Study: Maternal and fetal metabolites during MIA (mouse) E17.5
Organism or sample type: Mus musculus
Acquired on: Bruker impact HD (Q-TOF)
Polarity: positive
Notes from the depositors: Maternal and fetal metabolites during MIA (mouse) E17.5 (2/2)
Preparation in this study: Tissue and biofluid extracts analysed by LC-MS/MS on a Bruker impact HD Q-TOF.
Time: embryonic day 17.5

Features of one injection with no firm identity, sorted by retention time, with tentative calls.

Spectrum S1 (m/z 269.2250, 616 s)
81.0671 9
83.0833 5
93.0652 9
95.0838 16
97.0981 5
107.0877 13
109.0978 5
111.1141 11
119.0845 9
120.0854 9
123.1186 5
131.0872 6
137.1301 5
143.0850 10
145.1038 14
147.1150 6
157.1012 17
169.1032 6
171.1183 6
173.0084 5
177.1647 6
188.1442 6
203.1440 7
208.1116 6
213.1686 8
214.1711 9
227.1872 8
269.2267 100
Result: Tentative composition C20H29+. A better scan would help confirm this.

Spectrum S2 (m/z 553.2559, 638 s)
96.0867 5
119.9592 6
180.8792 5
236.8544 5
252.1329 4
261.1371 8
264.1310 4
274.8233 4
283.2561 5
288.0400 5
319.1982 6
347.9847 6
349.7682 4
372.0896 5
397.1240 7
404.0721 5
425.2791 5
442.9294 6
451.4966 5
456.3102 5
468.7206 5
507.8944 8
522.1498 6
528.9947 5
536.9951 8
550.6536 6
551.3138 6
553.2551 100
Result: Tentative composition C33H38NaO6+. This ion alone may not settle the call.

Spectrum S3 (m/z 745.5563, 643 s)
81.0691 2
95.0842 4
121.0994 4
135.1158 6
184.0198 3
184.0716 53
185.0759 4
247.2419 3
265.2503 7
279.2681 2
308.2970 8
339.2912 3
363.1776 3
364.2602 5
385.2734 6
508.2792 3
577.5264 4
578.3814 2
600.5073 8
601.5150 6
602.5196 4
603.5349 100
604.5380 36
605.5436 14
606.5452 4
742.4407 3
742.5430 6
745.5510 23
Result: Tentative composition C41H79NO8P+. The selected precursor is its M+1 isotope peak.

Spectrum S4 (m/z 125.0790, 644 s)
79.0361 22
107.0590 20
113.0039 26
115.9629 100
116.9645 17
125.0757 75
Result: Losses from the precursor: C2H6O to 79.0361.

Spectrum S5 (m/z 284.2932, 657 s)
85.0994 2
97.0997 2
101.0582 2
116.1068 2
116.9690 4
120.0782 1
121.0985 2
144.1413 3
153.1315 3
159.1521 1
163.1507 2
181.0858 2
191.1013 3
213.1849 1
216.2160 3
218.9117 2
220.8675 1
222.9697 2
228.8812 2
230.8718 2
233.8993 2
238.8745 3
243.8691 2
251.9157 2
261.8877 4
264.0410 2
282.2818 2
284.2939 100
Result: Tentative composition C18H38NO+. A better scan would help confirm this.

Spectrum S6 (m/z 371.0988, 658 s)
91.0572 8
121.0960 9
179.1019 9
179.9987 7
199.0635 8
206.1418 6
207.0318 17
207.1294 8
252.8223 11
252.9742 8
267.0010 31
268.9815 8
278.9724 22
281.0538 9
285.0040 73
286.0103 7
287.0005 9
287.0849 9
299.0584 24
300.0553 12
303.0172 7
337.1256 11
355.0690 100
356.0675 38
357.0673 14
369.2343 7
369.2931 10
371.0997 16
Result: Reads as siloxane background ion.

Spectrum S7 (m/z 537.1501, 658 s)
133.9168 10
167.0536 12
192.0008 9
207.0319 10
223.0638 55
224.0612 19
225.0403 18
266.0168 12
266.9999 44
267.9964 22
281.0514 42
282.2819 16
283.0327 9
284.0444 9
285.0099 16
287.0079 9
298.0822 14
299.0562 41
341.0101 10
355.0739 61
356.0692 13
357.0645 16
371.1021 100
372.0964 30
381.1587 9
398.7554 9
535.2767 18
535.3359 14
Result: Reads as siloxane background ion.

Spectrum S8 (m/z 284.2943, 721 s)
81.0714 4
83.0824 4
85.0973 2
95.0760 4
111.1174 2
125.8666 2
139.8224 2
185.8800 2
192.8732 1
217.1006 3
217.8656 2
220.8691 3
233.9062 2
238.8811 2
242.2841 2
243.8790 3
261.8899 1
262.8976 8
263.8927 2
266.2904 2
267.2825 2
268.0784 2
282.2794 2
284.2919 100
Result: Likely formula C18H37NO ([M+H]+, ion C18H38NO+).

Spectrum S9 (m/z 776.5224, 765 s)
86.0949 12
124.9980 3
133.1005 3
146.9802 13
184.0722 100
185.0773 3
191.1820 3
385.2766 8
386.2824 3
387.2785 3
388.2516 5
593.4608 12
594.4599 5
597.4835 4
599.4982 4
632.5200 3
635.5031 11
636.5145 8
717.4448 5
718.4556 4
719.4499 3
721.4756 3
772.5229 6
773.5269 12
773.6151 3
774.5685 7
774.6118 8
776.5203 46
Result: Composition C44H75NO8P+; not identified further. A better scan would help confirm this.
Fragment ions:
  184.0722 C5H15NO4P+
  594.4599 C35H65NO4P+ (loss of C9H10O4)
  599.4982 C39H67O4+ (loss of C5H8NO4P)
  635.5031 C42H67O4+ (loss of C2H8NO4P)
  717.4448 C41H66O8P+ (loss of C3H9N)
  776.5203 precursor

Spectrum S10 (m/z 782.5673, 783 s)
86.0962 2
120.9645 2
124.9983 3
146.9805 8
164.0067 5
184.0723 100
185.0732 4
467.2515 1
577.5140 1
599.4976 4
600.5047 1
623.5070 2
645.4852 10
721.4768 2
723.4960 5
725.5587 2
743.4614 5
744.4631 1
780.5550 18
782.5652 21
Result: Tentative composition C44H81NO8P+.
Fragment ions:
  184.0723 C5H15NO4P+
  723.4960 C41H72O8P+ (loss of C3H9N)
  782.5652 precursor

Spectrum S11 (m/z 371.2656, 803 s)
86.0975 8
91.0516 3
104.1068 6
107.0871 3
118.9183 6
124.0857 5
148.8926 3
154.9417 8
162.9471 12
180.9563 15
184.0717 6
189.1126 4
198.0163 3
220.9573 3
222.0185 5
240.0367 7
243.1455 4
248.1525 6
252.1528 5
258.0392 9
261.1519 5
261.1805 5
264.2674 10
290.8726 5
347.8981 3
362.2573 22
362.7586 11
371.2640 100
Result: Small ions: 124.0857 C6H10N3+, 104.1068 C5H14NO+.

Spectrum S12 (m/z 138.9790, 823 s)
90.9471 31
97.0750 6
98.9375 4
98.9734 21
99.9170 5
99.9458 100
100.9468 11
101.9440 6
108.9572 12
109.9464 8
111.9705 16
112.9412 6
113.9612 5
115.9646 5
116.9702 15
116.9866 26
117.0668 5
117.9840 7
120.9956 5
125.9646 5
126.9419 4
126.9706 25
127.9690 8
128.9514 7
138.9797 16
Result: Reads as inorganic or metal-containing ion.

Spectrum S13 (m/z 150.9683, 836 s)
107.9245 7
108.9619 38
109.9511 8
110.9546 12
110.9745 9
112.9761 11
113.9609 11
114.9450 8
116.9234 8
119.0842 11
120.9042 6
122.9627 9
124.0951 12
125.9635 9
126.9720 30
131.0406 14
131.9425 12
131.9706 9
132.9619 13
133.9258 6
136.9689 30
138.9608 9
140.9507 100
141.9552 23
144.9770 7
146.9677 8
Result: Reads as inorganic or metal-containing ion.

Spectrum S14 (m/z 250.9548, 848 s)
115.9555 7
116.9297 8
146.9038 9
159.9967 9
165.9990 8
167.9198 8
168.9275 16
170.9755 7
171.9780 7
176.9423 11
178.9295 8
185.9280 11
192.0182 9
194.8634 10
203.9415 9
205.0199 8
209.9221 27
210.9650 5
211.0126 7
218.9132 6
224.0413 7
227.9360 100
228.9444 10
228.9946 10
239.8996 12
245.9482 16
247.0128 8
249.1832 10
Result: Reads as inorganic or metal-containing ion.

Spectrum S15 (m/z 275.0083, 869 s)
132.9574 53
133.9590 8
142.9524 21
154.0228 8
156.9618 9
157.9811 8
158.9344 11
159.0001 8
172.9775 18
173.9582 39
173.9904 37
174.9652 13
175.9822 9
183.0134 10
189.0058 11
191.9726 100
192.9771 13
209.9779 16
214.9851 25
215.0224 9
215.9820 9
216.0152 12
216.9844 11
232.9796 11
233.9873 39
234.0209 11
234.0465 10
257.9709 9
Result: Reads as inorganic or metal-containing ion.

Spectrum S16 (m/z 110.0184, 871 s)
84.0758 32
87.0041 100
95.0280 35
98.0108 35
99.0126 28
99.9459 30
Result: Likely magnesium adduct ion: MgC2H7O2Na+. A better scan would help confirm this.

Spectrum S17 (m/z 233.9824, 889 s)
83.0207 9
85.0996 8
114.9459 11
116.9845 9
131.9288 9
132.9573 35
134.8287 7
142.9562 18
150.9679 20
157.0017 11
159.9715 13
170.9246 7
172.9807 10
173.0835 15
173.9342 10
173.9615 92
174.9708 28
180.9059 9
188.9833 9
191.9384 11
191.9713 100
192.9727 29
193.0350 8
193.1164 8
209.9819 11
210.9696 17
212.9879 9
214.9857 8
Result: Tentative composition C7H6Cl2N3O2+.
Fragment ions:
  116.9845 C3H2ClN2O+ (loss of C4H4ClNO)
  159.9715 C6H4Cl2N+ (loss of CH2N2O2)
  173.9615 C5H2Cl2N3+ (loss of C2H4O2)
  191.9713 C5H4Cl2N3O+ (loss of C2H2O)

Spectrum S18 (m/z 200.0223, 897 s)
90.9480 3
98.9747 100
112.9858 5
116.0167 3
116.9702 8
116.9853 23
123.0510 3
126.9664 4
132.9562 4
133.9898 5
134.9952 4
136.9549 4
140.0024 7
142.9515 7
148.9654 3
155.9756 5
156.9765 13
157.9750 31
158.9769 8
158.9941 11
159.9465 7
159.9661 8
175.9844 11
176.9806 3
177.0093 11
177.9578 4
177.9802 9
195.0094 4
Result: Reads as inorganic or metal-containing ion.

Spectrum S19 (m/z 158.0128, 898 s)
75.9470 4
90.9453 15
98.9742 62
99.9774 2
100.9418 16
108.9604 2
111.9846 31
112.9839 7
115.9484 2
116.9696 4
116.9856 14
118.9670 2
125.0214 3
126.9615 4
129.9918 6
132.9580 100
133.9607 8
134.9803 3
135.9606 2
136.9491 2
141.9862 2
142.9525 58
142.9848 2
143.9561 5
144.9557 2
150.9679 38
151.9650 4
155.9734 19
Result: Reads as inorganic or metal-containing ion.
